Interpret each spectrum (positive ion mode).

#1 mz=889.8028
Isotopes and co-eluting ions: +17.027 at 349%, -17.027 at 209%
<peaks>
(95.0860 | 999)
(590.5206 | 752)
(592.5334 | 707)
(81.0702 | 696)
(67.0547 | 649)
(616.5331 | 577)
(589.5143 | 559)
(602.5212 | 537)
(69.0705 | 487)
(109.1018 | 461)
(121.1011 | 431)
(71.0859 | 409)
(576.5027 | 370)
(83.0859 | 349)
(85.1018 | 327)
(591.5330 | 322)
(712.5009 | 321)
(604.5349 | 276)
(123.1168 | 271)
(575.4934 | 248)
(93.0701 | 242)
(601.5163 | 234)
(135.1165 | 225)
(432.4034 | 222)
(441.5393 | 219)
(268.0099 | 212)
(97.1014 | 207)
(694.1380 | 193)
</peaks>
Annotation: Ion formula C56H106NO6+; adduct and structure open. Class: Glycerolipids. The selected precursor is its M+1 isotope peak. (p = 0.98). RT 14.7 min.

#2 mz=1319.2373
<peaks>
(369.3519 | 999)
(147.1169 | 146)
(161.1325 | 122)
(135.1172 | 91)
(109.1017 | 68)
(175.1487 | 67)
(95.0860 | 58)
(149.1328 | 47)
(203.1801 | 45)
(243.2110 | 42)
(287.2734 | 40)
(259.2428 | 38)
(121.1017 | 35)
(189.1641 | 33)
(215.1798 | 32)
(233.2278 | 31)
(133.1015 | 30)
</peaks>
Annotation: Probably CE 18:1, C45H78O2, as [2M+NH4]+. This ion alone may not settle the call. (p = 0.74). RT 15.0 min.
Assigned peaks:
  95.0860: C7H11+
  109.1017: C8H13+
  135.1172: C10H15+
  147.1169: C11H15+
  149.1328: C11H17+
  161.1325: C12H17+
  175.1487: C13H19+
  203.1801: C15H23+
  243.2110: C18H27+
  369.3519: C27H45+

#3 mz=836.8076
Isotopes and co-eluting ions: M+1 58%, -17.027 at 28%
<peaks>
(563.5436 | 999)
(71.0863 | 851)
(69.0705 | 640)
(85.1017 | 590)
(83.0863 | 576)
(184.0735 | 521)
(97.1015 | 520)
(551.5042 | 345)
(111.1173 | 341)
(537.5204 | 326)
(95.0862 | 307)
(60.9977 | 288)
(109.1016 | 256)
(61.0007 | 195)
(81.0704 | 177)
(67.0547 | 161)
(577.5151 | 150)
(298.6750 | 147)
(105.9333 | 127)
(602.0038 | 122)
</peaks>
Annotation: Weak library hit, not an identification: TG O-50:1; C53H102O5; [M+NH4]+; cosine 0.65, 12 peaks. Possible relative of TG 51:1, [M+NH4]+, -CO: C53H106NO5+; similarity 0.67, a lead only. By mass alone: 111.1173 C8H15+, 109.1016 C8H13+, 97.1015 C7H13+, 95.0862 C7H11+, 85.1017 C6H13+, 83.0863 C6H11+, 81.0704 C6H9+, 71.0863 C5H11+, 69.0705 C5H9+, 67.0547 C5H7+. RT 15.2 min.

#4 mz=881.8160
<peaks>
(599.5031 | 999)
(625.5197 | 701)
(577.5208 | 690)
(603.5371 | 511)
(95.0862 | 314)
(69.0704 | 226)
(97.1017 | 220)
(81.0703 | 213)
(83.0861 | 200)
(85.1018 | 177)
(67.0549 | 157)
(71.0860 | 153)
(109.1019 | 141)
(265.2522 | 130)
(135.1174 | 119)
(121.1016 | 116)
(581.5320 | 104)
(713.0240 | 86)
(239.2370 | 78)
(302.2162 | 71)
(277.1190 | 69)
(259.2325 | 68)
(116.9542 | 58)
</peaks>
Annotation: By mass alone: 135.1174 C10H15+, 121.1016 C9H13+, 109.1019 C8H13+, 97.1017 C7H13+, 95.0862 C7H11+, 85.1018 C6H13+, 83.0861 C6H11+, 81.0703 C6H9+, 71.0860 C5H11+, 69.0704 C5H9+, 67.0549 C5H7+. The spectrum may be mixed. RT 14.7 min.

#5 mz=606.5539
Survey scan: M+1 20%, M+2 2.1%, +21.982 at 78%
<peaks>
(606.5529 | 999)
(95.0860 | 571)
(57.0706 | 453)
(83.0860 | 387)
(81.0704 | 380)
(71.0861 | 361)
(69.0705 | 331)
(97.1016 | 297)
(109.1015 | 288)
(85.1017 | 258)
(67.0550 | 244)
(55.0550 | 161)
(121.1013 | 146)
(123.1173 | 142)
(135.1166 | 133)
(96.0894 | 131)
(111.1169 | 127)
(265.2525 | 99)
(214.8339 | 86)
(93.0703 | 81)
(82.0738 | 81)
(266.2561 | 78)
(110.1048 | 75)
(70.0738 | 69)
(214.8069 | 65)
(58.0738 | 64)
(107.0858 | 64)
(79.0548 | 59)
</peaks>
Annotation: Best ion formula, uncertain: C39H73O4+. RT 14.6 min.

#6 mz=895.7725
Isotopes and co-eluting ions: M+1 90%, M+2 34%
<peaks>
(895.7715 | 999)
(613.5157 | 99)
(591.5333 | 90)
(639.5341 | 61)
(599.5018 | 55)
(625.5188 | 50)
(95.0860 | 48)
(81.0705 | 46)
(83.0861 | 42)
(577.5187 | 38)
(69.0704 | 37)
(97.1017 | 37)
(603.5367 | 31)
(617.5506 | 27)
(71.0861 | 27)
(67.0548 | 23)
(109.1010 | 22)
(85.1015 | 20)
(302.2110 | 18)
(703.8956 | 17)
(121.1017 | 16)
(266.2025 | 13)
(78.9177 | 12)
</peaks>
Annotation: Ion formula C56H104NaO6+; adduct and structure open. Class: Glycerolipids. (p = 0.99). RT 14.9 min.
Assigned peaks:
  67.0548: C5H7+
  69.0704: C5H9+
  71.0861: C5H11+
  81.0705: C6H9+
  83.0861: C6H11+
  85.1015: C6H13+
  95.0860: C7H11+
  97.1017: C7H13+
  109.1010: C8H13+
  121.1017: C9H13+
  591.5333: C36H72NaO4+
  599.5018: C37H68NaO4+
  625.5188: C39H70NaO4+
  639.5341: C40H72NaO4+
  895.7715: precursor

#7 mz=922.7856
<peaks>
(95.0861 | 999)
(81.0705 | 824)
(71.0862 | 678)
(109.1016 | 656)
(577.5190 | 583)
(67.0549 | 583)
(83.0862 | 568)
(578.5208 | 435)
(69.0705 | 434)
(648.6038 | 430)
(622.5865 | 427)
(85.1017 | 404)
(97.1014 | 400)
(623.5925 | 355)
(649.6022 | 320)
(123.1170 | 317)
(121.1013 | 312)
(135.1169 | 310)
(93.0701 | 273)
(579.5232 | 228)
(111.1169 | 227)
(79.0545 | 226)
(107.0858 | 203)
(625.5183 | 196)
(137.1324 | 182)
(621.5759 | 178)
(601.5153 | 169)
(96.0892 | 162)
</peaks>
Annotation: Best ion formula, uncertain: C59H104NO6+. (p = 0.76) The spectrum may be mixed. RT 15.5 min.
Assigned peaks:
  67.0549: C5H7+
  69.0705: C5H9+
  71.0862: C5H11+
  79.0545: C6H7+
  81.0705: C6H9+
  83.0862: C6H11+
  85.1017: C6H13+
  93.0701: C7H9+
  95.0861: C7H11+
  97.1014: C7H13+
  107.0858: C8H11+
  109.1016: C8H13+
  111.1169: C8H15+
  121.1013: C9H13+
  123.1170: C9H15+
  135.1169: C10H15+
  137.1324: C10H17+
  577.5190: C37H69O4+

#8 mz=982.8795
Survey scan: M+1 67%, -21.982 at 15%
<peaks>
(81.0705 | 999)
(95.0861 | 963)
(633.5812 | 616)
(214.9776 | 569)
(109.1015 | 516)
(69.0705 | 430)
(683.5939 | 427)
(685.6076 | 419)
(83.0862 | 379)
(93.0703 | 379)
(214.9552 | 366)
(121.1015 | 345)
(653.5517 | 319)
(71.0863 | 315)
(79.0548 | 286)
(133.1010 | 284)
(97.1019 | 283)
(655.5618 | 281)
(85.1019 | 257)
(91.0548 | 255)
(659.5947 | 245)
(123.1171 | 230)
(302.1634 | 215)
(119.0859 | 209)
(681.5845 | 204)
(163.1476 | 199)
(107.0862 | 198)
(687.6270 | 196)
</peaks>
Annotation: Best ion formula, uncertain: C63H116NO6+. RT 15.2 min.
Assigned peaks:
  69.0705: C5H9+
  71.0863: C5H11+
  79.0548: C6H7+
  81.0705: C6H9+
  83.0862: C6H11+
  85.1019: C6H13+
  91.0548: C7H7+
  93.0703: C7H9+
  95.0861: C7H11+
  97.1019: C7H13+
  107.0862: C8H11+
  109.1015: C8H13+
  119.0859: C9H11+
  121.1015: C9H13+
  123.1171: C9H15+
  133.1010: C10H13+
  653.5517: C43H73O4+
  681.5845: C45H77O4+

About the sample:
Species: Mus musculus
Acquired on: Thermo Q Exactive HF-X Orbitrap
This injection: strain: C57BL/6J; extract: water/methanol/MTBE liquid-liquid partition; material: liver; genotype: p53 K316P mutant; method: reversed phase C18 lipidomics, positive/negative switching; experimental factor(s): p53 K316P m/m
Title: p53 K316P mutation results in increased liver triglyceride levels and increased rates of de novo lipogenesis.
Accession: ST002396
